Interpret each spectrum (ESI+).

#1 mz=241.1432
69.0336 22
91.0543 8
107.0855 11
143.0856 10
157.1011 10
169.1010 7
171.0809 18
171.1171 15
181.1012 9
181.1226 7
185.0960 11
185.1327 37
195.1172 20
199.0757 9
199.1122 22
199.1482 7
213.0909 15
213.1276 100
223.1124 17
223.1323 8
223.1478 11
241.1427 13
Ion formula probably C13H21O4+. Another ion of the same compound would help confirm this. RT 13.7 min.

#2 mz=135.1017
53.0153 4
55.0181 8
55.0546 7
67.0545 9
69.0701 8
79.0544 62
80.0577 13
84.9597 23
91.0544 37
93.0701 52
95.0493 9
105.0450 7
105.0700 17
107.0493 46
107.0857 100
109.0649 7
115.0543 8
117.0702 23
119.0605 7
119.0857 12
Ion formula probably C6H15O3+. RT 9.3 min.

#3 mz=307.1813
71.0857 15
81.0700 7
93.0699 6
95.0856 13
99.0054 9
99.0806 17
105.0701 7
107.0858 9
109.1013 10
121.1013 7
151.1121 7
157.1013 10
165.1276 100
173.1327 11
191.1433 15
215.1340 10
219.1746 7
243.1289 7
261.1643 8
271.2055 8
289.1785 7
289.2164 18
Small ions: 173.1327 C13H17+, 165.1276 C11H17O+, 157.1013 C12H13+, 151.1121 C10H15O+, 121.1013 C9H13+, 109.1013 C8H13+, 107.0858 C8H11+, 105.0701 C8H9+, 99.0806 C6H11O+, 95.0856 C7H11+, 93.0699 C7H9+, 81.0700 C6H9+, 71.0857 C5H11+. Tentative formulas, best first: C20H23N2O+ (score 0.09, explains 74%). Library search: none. RT 18.8 min.

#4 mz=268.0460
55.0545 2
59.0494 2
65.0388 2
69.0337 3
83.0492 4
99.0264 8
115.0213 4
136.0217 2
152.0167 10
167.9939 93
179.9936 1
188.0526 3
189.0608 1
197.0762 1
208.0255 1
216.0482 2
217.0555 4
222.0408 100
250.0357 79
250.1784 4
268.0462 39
Tentatively 2-(1,3-benzothiazol-2-ylsulfanyl)pentanoic acid, CCCC(Sc1nc2ccccc2s1)C(=O)O (C12H13NO2S2, [M+H]+). Class: Benzothiazoles. (p = 0.58). RT 17.0 min.
Peak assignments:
- m/z 268.0462 precursor
- m/z 250.0357 C12H12NOS2+ (loss of H2O)
- m/z 222.0408 C11H12NS2+ (loss of CH2O2)
- m/z 167.9939 C7H6NS2+
- m/z 152.0167 C7H6NOS+
- m/z 99.0264 C5H7S+
Ranked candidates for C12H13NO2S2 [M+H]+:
- 2-(1,3-benzothiazol-2-ylsulfanyl)pentanoic acid, CCCC(Sc1nc2ccccc2s1)C(=O)O (58%)
- not listed (42%)

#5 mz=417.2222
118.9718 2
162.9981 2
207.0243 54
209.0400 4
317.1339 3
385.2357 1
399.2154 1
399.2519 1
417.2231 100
Tentative formulas, best first: C21H38O4PS+ (score 0.30, explains 84%). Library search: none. RT 18.9 min.

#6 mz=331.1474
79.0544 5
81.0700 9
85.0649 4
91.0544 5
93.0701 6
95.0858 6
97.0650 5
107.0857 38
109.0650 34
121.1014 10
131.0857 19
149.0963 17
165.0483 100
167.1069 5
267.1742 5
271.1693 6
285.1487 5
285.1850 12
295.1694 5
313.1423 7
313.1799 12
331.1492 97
Ion formula probably C18H23N2O2S+. (p = 0.65). RT 15.8 min.
Peak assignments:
- m/z 331.1492 precursor
- m/z 271.1693 C18H23O2+ (loss of N2S)
- m/z 167.1069 C10H15O2+
- m/z 165.0483 C8H9N2S+
- m/z 149.0963 C10H13O+
- m/z 131.0857 C10H11+
- m/z 121.1014 C9H13+
- m/z 109.0650 C7H9O+
- m/z 107.0857 C8H11+
- m/z 97.0650 C6H9O+
- m/z 95.0858 C7H11+
- m/z 93.0701 C7H9+
- m/z 91.0544 C7H7+
- m/z 85.0649 C5H9O+
- m/z 81.0700 C6H9+
- m/z 79.0544 C6H7+

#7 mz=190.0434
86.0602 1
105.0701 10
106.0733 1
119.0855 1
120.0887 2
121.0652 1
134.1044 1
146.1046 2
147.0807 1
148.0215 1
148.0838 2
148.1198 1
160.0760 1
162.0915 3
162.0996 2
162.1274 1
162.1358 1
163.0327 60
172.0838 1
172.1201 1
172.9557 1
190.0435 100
Tentatively Tricyclazole, Cc1cccc2sc3nncn3c12 (C9H7N3S, [M+H]+). (p = 0.58). RT 15.3 min.
Peak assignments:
- m/z 190.0435 precursor
- m/z 163.0327 C8H7N2S+ (loss of HCN)
Ranked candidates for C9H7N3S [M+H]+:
- Tricyclazole, Cc1cccc2sc3nncn3c12 (58%)
- not listed (42%)

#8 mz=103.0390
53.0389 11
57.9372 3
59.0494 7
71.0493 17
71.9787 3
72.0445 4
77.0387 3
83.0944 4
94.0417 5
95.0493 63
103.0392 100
C4H7O3+; most likely C4H6O3 as [M+H]+. No structure assigned. RT 18.8 min.

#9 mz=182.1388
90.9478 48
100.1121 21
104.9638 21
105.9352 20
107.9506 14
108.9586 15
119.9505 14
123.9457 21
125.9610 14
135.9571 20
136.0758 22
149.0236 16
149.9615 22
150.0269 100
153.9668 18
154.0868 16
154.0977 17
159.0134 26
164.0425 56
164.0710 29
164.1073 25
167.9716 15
No confident formula. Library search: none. RT 8.8 min.

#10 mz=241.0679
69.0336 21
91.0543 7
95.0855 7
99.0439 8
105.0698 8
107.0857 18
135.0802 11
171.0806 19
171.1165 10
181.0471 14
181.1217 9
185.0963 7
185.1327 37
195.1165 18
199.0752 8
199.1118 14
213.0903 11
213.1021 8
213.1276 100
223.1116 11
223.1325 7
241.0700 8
Neutral losses: C2H4O2 to 181.0471. Small ions: 99.0439 C5H7O2+, 91.0543 C7H7+, 69.0336 C4H5O+. No confident formula. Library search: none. RT 12.9 min.

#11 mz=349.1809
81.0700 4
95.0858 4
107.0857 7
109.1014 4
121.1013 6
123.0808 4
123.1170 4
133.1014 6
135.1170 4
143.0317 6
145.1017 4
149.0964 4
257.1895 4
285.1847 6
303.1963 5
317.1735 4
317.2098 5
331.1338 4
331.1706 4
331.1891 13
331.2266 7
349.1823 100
Neutral losses: H2O to 331.1706. Small ions: 149.0964 C10H13O+, 145.1017 C11H13+, 135.1170 C10H15+, 133.1014 C10H13+, 123.1170 C9H15+, 123.0808 C8H11O+, 121.1013 C9H13+, 109.1014 C8H13+, 107.0857 C8H11+, 95.0858 C7H11+, 81.0700 C6H9+. No confident formula. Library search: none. RT 18.1 min.

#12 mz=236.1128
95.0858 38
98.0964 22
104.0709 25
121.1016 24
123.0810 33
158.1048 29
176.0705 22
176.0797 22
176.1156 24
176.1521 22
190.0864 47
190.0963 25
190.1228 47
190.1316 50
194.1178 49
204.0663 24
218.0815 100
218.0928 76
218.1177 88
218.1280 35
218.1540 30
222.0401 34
Neutral losses: C5H8O4 to 104.0709. Small ions: 123.0810 C8H11O+, 104.0709 C4H10NO2+, 98.0964 C6H12N+. No confident formula. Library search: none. RT 12.8 min.

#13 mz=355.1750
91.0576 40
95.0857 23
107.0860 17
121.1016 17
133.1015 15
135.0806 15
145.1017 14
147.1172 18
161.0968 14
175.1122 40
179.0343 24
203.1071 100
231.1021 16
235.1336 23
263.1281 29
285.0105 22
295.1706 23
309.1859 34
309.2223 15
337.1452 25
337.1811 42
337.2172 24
Ion formula probably C18H27O7+. (p = 0.57). RT 17.3 min.
Peak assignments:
- m/z 263.1281 C15H19O4+ (loss of C3H8O3)
- m/z 235.1336 C14H19O3+
- m/z 203.1071 C13H15O2+
- m/z 179.0343 C9H7O4+
- m/z 175.1122 C12H15O+
- m/z 161.0968 C11H13O+
- m/z 147.1172 C11H15+
- m/z 145.1017 C11H13+
- m/z 135.0806 C9H11O+
- m/z 133.1015 C10H13+
- m/z 121.1016 C9H13+
- m/z 107.0860 C8H11+
- m/z 95.0857 C7H11+

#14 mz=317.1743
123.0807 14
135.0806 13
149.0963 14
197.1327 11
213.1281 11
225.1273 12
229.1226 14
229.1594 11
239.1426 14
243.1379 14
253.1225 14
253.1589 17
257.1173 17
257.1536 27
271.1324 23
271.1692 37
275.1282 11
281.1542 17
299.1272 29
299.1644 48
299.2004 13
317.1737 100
C19H25O4+; most likely C19H24O4 as [M+H]+. No structure assigned. (p = 0.71). RT 14.9 min.
Peak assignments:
- m/z 317.1737 precursor
- m/z 299.1644 C19H23O3+ (loss of H2O)
- m/z 281.1542 C19H21O2+ (loss of 2 H2O)
- m/z 275.1282 C16H19O4+ (loss of C3H6)
- m/z 271.1692 C18H23O2+ (loss of CH2O2)
- m/z 271.1324 C17H19O3+ (loss of C2H6O)
- m/z 257.1536 C17H21O2+ (loss of C2H4O2)
- m/z 257.1173 C16H17O3+ (loss of C3H8O)
- m/z 253.1589 C18H21O+ (loss of CH2O2 + H2O)
- m/z 253.1225 C17H17O2+ (loss of C2H8O2)
- m/z 243.1379 C16H19O2+ (loss of C3H6O2)
- m/z 239.1426 C17H19O+ (loss of C2H6O3)
- m/z 229.1594 C16H21O+ (loss of C3H4O3)
- m/z 229.1226 C15H17O2+ (loss of C4H8O2)
- m/z 225.1273 C16H17O+ (loss of C3H8O3)
- m/z 213.1281 C15H17O+
- m/z 197.1327 C15H17+
- m/z 149.0963 C10H13O+
- m/z 135.0806 C9H11O+
- m/z 123.0807 C8H11O+

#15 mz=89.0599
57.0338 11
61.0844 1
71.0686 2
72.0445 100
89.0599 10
Ion formula probably C4H9O2+. Some main peaks are unassigned, so the spectrum may be mixed. RT 14.2 min.

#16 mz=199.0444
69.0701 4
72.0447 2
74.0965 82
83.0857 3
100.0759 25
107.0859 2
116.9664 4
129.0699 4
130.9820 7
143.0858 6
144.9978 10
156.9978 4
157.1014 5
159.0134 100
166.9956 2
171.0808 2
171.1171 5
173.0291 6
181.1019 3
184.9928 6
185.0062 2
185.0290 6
No confident formula. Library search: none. RT 8.4 min.

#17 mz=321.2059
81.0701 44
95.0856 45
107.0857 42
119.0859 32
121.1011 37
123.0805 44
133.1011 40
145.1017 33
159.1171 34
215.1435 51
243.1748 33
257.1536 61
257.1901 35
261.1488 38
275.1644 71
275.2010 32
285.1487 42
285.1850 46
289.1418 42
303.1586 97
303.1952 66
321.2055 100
The ion is C19H29O4+. (p = 1.00). RT 16.1 min.
Peak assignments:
- m/z 321.2055 precursor
- m/z 303.1952 C19H27O3+ (loss of H2O)
- m/z 285.1850 C19H25O2+ (loss of 2 H2O)
- m/z 275.2010 C18H27O2+ (loss of CH2O2)
- m/z 275.1644 C17H23O3+ (loss of C2H6O)
- m/z 261.1488 C16H21O3+ (loss of C3H8O)
- m/z 257.1901 C18H25O+ (loss of CH2O2 + H2O)
- m/z 257.1536 C17H21O2+ (loss of C2H8O2)
- m/z 243.1748 C17H23O+ (loss of C2H6O3)
- m/z 215.1435 C15H19O+
- m/z 159.1171 C12H15+
- m/z 145.1017 C11H13+
- m/z 133.1011 C10H13+
- m/z 123.0805 C8H11O+
- m/z 121.1011 C9H13+
- m/z 119.0859 C9H11+
- m/z 107.0857 C8H11+
- m/z 95.0856 C7H11+
- m/z 81.0701 C6H9+

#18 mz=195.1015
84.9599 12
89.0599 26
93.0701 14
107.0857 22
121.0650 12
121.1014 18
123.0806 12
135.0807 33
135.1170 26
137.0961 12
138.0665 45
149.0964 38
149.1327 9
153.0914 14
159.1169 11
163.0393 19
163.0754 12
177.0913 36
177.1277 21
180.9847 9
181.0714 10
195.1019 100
C11H15O3+; most likely C11H14O3 as [M+H]+. No structure assigned. (p = 0.87). RT 13.9 min.
Peak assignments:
- m/z 195.1019 precursor
- m/z 177.0913 C11H13O2+ (loss of H2O)
- m/z 163.0754 C10H11O2+ (loss of CH4O)
- m/z 153.0914 C9H13O2+ (loss of C2H2O)
- m/z 149.0964 C10H13O+ (loss of CH2O2)
- m/z 137.0961 C9H13O+ (loss of C2H2O2)
- m/z 135.0807 C9H11O+ (loss of C2H4O2)
- m/z 123.0806 C8H11O+ (loss of C3H4O2)
- m/z 121.1014 C9H13+ (loss of C2H2O3)
- m/z 121.0650 C8H9O+ (loss of C3H6O2)
- m/z 107.0857 C8H11+ (loss of C3H4O3)
- m/z 93.0701 C7H9+

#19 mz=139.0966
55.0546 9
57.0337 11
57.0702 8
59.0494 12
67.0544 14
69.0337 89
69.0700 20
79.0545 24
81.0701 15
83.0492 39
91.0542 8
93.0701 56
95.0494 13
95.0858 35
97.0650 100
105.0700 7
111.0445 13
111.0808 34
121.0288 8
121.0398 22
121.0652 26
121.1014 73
No confident formula. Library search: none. RT 14.3 min.

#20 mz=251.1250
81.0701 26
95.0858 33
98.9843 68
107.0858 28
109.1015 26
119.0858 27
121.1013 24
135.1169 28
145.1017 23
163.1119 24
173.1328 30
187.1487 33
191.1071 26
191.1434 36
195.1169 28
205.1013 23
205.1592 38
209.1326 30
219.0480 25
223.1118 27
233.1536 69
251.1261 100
Small ions: 135.1169 C10H15+, 121.1013 C9H13+, 109.1015 C8H13+, 107.0858 C8H11+, 95.0858 C7H11+, 81.0701 C6H9+. No confident formula. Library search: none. RT 17.8 min.

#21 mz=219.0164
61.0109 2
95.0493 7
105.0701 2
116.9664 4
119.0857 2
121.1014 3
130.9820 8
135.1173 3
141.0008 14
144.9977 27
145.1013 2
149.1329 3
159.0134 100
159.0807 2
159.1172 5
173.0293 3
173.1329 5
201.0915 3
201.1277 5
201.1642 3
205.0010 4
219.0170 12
No confident formula. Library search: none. RT 7.7 min.

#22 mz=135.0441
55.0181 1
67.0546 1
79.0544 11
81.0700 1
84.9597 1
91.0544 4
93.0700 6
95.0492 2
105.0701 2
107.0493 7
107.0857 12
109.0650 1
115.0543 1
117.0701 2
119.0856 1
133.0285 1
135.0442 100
The ion is C8H7O2+. RT 13.1 min.

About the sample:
Acquired on: Q Exactive HF
Method: LC-HRMS Q Exactive HF, positive mode
Material: river surface water
Setting: river, Luxembourg monitoring
Extract: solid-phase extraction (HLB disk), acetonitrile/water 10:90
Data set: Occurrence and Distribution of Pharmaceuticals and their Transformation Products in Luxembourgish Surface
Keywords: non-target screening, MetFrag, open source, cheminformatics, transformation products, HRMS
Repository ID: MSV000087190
